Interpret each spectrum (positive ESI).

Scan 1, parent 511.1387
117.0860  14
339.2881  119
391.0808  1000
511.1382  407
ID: Tentative composition C30H23O8+. Elutes at 402 s.
Fragment ions: 391.0808 C22H15O7+ (C8H8O lost); 511.1382 C30H23O8+ precursor

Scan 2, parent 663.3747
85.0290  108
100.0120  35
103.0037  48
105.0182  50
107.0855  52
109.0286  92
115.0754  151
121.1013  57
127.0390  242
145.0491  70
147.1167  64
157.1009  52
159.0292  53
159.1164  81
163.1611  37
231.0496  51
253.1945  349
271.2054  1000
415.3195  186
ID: Likely formula C36H54O11 ([M+H]+, ion C36H55O11+). Elutes at 398 s.
Fragment ions: 85.0290 C4H5O2+; 105.0182 C3H5O4+; 107.0855 C8H11+; 109.0286 C6H5O2+; 115.0754 C6H11O2+; 121.1013 C9H13+; 127.0390 C6H7O3+; 145.0491 C6H9O4+; 147.1167 C11H15+; 157.1009 C12H13+; 159.0292 C6H7O5+; 159.1164 C12H15+; 231.0496 C9H11O7+; 253.1945 C19H25+; 271.2054 C19H27O+; 415.3195 C27H43O3+
Structure candidates for C36H54O11 [M+H]+, most likely first: CC1CCC2(OC1)OC1CC3C4CC=C5CC(OC6OC(COC(=O)CC(=O)O)C(O)C(O)C6O)CCC5(C)C4CCC3(C)C1C2C (in silico) (0.16); something else (0.84)

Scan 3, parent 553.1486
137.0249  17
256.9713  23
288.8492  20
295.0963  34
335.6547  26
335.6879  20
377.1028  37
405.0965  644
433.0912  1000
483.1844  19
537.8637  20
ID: Tentative composition C32H25O9+. Elutes at 428 s.
Fragment ions: 405.0965 C23H17O7+ (C9H8O2 lost); 433.0912 C24H17O8+ (C8H8O lost)

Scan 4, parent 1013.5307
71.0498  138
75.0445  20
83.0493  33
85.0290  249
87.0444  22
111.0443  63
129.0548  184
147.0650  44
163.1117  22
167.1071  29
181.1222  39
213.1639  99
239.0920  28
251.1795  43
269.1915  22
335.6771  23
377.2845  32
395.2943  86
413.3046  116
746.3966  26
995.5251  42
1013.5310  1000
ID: [M+H-H2O]+ of C51H82O21; a weak lead is CC1CCC2(OC1)OC1CC3C4CC=C5CC(OC6OC(CO)C(O)C(O)C6OC6OC(C)C(OC7OC(C)C(OC8OC(C)C(O)C(O)C8O)C(O)C7O)C(O)C6O)CCC5(C)C4CCC3(C)C1(O)C2C or something close to it. Elutes at 416 s.
Fragment ions: 71.0498 C4H7O+; 75.0445 C3H7O2+; 83.0493 C5H7O+; 85.0290 C4H5O2+; 87.0444 C4H7O2+; 111.0443 C6H7O2+; 129.0548 C6H9O3+; 147.0650 C6H11O4+; 163.1117 C11H15O+; 167.1071 C10H15O2+; 181.1222 C11H17O2+; 213.1639 C16H21+; 239.0920 C12H15O5+; 251.1795 C19H23+; 377.2845 C27H37O+; 395.2943 C27H39O2+; 413.3046 C27H41O3+; 995.5251 C51H79O19+ (H2O lost); 1013.5310 C51H81O20+ precursor

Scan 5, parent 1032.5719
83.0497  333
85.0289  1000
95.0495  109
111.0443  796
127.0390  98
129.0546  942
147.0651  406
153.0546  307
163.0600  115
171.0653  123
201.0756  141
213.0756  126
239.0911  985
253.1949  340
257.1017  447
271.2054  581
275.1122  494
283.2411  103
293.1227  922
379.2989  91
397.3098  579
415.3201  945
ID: [M+NH4]+ of C51H82O20; a weak lead is CC1CCC2(OC1)OC1CC3C4CC=C5CC(OC6OC(CO)C(OC7OC(C)C(O)C(O)C7O)C(O)C6OC6OC(C)C(OC7OC(C)C(O)C(O)C7O)C(O)C6O)CCC5(C)C4CCC3(C)C1C2C or something close to it. Likely class: Steroids and steroid derivatives. Elutes at 451 s.
Fragment ions: 83.0497 C5H7O+; 85.0289 C4H5O2+; 95.0495 C6H7O+; 111.0443 C6H7O2+; 127.0390 C6H7O3+; 129.0546 C6H9O3+; 147.0651 C6H11O4+; 153.0546 C8H9O3+; 163.0600 C6H11O5+; 171.0653 C8H11O4+; 201.0756 C9H13O5+; 213.0756 C10H13O5+; 239.0911 C12H15O5+; 253.1949 C19H25+; 257.1017 C12H17O6+; 271.2054 C19H27O+; 275.1122 C12H19O7+; 283.2411 C21H31+; 293.1227 C12H21O8+; 379.2989 C27H39O+; 397.3098 C27H41O2+; 415.3201 C27H43O3+

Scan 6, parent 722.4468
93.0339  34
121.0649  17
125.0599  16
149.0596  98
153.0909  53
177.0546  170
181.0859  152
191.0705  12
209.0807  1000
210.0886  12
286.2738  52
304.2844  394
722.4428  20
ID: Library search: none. Formula candidates: C39H64NO11+, score 0.75. Under C39H64NO11+: assigned ions: 304.2844 C17H38NO3+, 286.2738 C17H36NO2+, 209.0807 C11H13O4+, 181.0859 C10H13O3+, 177.0546 C10H9O3+, 153.0909 C9H13O2+, 149.0596 C9H9O2+. Elutes at 440 s.

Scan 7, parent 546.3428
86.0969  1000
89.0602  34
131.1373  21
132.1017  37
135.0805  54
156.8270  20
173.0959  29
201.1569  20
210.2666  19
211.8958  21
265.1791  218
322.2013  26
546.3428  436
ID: Tentative composition C31H48NO7+. Elutes at 407 s.
Fragment ions: 86.0969 C5H12N+; 135.0805 C9H11O+; 265.1791 C16H25O3+; 546.3428 C31H48NO7+ precursor

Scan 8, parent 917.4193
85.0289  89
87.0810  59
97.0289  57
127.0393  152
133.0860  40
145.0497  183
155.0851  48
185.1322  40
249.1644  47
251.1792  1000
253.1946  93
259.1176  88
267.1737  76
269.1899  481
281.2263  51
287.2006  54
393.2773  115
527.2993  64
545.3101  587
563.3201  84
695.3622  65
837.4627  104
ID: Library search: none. No formula scored well. Mass differences fit SO3 to 837.4627. By mass alone: 145.0497 C6H9O4+, 127.0393 C6H7O3+, 97.0289 C5H5O2+, 87.0810 C5H11O+, 85.0289 C4H5O2+. Elutes at 429 s.

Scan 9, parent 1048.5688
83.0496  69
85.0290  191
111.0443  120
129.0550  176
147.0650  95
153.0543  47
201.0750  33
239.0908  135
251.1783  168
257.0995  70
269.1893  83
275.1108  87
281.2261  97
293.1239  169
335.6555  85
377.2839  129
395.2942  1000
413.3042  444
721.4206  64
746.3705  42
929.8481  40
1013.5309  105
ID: [M+NH4]+ of C51H82O21; a weak lead is CC1CCC2(OC1)OC1CC3C4CC=C5CC(OC6OC(CO)C(OC7OC(C)C(OC8OC(CO)C(O)C(O)C8O)C(O)C7O)C(O)C6OC6OC(C)C(O)C(O)C6O)CCC5(C)C4CCC3(C)C1C2C or something close to it. Likely class: Steroids and steroid derivatives. Elutes at 406 s.
Fragment ions: 83.0496 C5H7O+; 85.0290 C4H5O2+; 111.0443 C6H7O2+; 129.0550 C6H9O3+; 147.0650 C6H11O4+; 153.0543 C8H9O3+; 239.0908 C12H15O5+; 269.1893 C19H25O+; 281.2261 C21H29+; 293.1239 C12H21O8+; 377.2839 C27H37O+; 395.2942 C27H39O2+; 413.3042 C27H41O3+; 721.4206 C32H65O17+; 1013.5309 C51H81O20+ (H2O + NH3 lost)

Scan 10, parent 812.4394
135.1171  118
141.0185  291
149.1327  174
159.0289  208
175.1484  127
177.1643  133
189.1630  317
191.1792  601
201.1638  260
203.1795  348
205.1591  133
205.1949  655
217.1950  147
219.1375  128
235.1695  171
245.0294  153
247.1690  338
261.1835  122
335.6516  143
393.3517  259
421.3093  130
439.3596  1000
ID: Likely formula C41H62O15 ([M+NH4]+, ion C41H66NO15+). Likely class: Prenol lipids. Elutes at 412 s.
Fragment ions: 135.1171 C10H15+; 141.0185 C6H5O4+; 149.1327 C11H17+; 159.0289 C6H7O5+; 175.1484 C13H19+; 177.1643 C13H21+; 189.1630 C14H21+; 191.1792 C14H23+; 201.1638 C15H21+; 203.1795 C15H23+; 205.1591 C14H21O+; 205.1949 C15H25+; 217.1950 C16H25+; 219.1375 C14H19O2+; 235.1695 C15H23O2+; 245.0294 C9H9O8+; 247.1690 C16H23O2+; 393.3517 C29H45+; 421.3093 C29H41O2+
Structure candidates for C41H62O15 [M+NH4]+, most likely first: Betavulgaroside IV, CC1(C)CCC2(C(=O)O)CCC3(C)C(=CCC4C5(C)CCC(OC6OC(C(=O)O)C(O)C(OC(OCC(=O)O)C(O)C(=O)O)C6O)C(C)(C)C5CCC43C)C2C1 (0.43); CC1C(OC2OC(C(=O)O)C(O)C(O)C2OC2OC(C(=O)O)C(O)C(O)C2O)CCC2(C)C1CCC1(C)C2CC=C2C3CC(C)(C(=O)O)CCC3(C)CCC21C (0.07); something else (0.50)

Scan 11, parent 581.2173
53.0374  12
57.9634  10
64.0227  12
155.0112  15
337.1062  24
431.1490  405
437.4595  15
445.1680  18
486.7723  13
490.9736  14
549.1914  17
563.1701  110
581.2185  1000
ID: Tentative composition C35H33O8+. This scan alone may not settle the call. Elutes at 437 s.
Fragment ions: 337.1062 C20H17O5+; 431.1490 C26H23O6+ (C9H10O2 lost); 549.1914 C34H29O7+ (CH4O lost); 581.2185 C35H33O8+ precursor

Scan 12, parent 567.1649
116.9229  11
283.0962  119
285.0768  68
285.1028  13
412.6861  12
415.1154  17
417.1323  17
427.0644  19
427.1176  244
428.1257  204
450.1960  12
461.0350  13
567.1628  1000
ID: Tentative composition C33H27O9+. Elutes at 407 s.
Fragment ions: 283.0962 C17H15O4+; 285.0768 C16H13O5+; 417.1323 C25H21O6+ (C8H6O3 lost); 427.1176 C26H19O6+ (C7H8O3 lost); 428.1257 C26H20O6+•; 567.1628 C33H27O9+ precursor

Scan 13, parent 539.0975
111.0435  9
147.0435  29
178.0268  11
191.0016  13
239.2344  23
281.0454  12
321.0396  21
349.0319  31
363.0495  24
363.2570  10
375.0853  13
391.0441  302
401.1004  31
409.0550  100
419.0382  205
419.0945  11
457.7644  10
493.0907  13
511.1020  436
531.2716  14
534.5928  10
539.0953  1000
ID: Tentative composition C30H19O10+. Elutes at 402 s.
Fragment ions: 147.0435 C9H7O2+; 363.0495 C20H11O7+ (C10H8O3 lost); 391.0441 C21H11O8+ (C9H8O2 lost); 409.0550 C21H13O9+ (C9H6O lost); 511.1020 C29H19O9+ (CO lost); 539.0953 C30H19O10+ precursor

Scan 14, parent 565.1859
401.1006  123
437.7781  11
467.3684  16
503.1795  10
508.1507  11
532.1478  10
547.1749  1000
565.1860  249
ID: Tentative composition C34H29O8+. This scan alone may not settle the call. Elutes at 418 s.
Fragment ions: 401.1006 C24H17O6+ (C10H12O2 lost); 547.1749 C34H27O7+ (H2O lost); 565.1860 C34H29O8+ precursor
Structure candidates for C34H28O8 [M+H]+, most likely first: O=C1CC2C3=C(OC(c4ccccc4)CC3=O)C3C(C4C=C5OC(c6ccccc6)CC(=O)C53C3CC(=O)OC43)C2O1 (0.12); something else (0.88)

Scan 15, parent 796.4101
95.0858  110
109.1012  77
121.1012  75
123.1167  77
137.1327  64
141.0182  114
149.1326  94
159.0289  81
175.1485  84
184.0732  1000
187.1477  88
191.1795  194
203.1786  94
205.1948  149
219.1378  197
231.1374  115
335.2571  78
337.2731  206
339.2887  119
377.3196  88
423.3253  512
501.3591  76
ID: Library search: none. No formula scored well. By mass alone: 159.0289 C6H7O5+, 149.1326 C11H17+, 141.0182 C6H5O4+, 137.1327 C10H17+, 123.1167 C9H15+, 121.1012 C9H13+, 109.1012 C8H13+, 95.0858 C7H11+. Elutes at 447 s.

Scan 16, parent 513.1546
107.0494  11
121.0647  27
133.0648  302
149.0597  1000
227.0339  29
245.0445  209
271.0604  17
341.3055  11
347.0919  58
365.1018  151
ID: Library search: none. Formula candidates: C30H25O8+, score 0.61. Under C30H25O8+: fragments: 365.1018 C21H17O6+, 347.0919 C21H15O5+, 245.0445 C13H9O5+, 149.0597 C9H9O2+, 133.0648 C9H9O+. Elutes at 419 s.

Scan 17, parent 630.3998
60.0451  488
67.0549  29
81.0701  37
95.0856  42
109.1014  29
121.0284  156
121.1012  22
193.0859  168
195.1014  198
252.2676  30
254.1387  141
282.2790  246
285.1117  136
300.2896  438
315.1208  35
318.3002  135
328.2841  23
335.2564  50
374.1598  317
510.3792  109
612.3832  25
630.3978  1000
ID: Tentative composition C36H56NO8+. Elutes at 455 s.
Fragment ions: 60.0451 C2H6NO+; 67.0549 C5H7+; 81.0701 C6H9+; 95.0856 C7H11+; 109.1014 C8H13+; 121.0284 C7H5O2+; 121.1012 C9H13+; 193.0859 C11H13O3+; 195.1014 C11H15O3+; 252.2676 C17H34N+; 254.1387 C13H20NO4+; 282.2790 C18H36NO+; 285.1117 C17H17O4+; 300.2896 C18H38NO2+; 318.3002 C18H40NO3+; 328.2841 C19H38NO3+; 374.1598 C20H24NO6+; 510.3792 C29H52NO6+ (C7H4O2 lost); 630.3978 C36H56NO8+ precursor

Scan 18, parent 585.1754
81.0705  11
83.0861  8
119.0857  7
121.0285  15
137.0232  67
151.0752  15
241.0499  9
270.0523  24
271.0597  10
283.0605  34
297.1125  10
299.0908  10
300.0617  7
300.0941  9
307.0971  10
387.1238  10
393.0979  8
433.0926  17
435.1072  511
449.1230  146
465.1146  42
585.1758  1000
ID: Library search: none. Formula candidates: C33H29O10+, score 0.77. Top candidate: [M+H]+ of C33H28O10. Under C33H29O10+: fragment formulas: 449.1230 C25H21O8+, 435.1072 C24H19O8+, 283.0605 C16H11O5+, 137.0232 C7H5O3+. Elutes at 445 s.

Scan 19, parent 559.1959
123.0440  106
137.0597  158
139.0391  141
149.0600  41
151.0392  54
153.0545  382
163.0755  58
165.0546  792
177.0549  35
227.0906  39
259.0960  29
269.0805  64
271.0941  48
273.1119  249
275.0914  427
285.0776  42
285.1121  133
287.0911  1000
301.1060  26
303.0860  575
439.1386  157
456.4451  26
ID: Tentative composition C32H31O9+. Elutes at 428 s.
Fragment ions: 123.0440 C7H7O2+; 137.0597 C8H9O2+; 139.0391 C7H7O3+; 149.0600 C9H9O2+; 151.0392 C8H7O3+; 153.0545 C8H9O3+; 163.0755 C10H11O2+; 165.0546 C9H9O3+; 269.0805 C16H13O4+; 273.1119 C16H17O4+; 275.0914 C15H15O5+; 285.1121 C17H17O4+; 287.0911 C16H15O5+; 303.0860 C16H15O6+; 439.1386 C24H23O8+ (C8H8O lost)
Structure candidates for C32H30O9 [M+H]+, most likely first: COc1cc(O)c(C2COc3cc(O)ccc3C2)cc1C1c2ccc(O)cc2OCC1c1ccc(OC)c(O)c1O (0.16); COc1ccc(C2COc3cc(O)ccc3C2c2c(OC)cc(O)cc2C2COc3cc(O)ccc3C2)c(O)c1O (0.04); something else (0.80)

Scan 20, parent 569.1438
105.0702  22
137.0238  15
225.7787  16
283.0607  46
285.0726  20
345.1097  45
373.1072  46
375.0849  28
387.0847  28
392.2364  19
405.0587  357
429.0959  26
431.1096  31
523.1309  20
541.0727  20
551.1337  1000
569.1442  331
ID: Likely formula C32H24O10 ([M+H]+, ion C32H25O10+). Elutes at 410 s.
Fragment ions: 283.0607 C16H11O5+; 373.1072 C23H17O5+ (C9H8O5 lost); 551.1337 C32H23O9+ (H2O lost); 569.1442 C32H25O10+ precursor

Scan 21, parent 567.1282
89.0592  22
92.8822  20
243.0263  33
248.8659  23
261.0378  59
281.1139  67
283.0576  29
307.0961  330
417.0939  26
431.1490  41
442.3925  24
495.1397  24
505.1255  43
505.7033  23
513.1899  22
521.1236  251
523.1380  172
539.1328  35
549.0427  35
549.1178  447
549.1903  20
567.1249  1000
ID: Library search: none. No formula scored well. Mass differences fit H2O to 549.1178, CO2 to 523.1380, CH2O2 to 521.1236. Elutes at 412 s.

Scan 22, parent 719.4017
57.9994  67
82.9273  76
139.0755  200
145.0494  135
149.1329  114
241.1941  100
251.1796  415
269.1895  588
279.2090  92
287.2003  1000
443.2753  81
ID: Tentative composition C39H59O12+. This scan alone may not settle the call. Elutes at 405 s.
Fragment ions: 139.0755 C8H11O2+; 145.0494 C6H9O4+; 149.1329 C11H17+; 241.1941 C18H25+; 251.1796 C19H23+; 269.1895 C19H25O+; 287.2003 C19H27O2+

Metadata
Species: Arisaema triphyllum
Instrument: Orbitrap Fusion
Setting: botanical garden, adult live plants
Material: leaf
Dataset: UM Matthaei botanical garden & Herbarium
